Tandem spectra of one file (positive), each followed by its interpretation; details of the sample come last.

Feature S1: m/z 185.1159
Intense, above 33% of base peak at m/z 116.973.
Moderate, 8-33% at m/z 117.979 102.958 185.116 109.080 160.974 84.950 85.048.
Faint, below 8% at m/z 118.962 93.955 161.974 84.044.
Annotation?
Reads as inorganic or metal-containing ion. This scan alone may not settle the call. Retention 6.1 min.

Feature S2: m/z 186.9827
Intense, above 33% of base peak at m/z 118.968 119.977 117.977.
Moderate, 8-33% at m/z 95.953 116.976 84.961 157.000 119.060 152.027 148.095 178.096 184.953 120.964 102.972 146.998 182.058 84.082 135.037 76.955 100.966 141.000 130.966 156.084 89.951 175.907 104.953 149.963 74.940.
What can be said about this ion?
Formula: undetermined. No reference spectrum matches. Retention 6.1 min.

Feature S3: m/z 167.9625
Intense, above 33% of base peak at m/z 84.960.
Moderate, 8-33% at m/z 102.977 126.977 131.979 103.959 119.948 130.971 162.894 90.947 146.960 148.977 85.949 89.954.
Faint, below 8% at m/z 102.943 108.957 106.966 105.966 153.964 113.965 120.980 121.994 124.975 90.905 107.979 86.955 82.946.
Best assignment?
Reads as inorganic or metal-containing ion. This scan alone may not settle the call. Retention 6.5 min.

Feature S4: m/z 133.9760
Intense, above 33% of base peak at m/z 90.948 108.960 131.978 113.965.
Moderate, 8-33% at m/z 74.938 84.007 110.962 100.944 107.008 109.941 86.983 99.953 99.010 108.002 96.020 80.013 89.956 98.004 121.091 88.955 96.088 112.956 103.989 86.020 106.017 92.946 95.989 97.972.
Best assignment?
Neutral losses: CH3NO to 88.955. Formula: undetermined. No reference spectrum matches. Retention 6.9 min.

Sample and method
Instrument: maXis
Sample: run type: blank
Dataset: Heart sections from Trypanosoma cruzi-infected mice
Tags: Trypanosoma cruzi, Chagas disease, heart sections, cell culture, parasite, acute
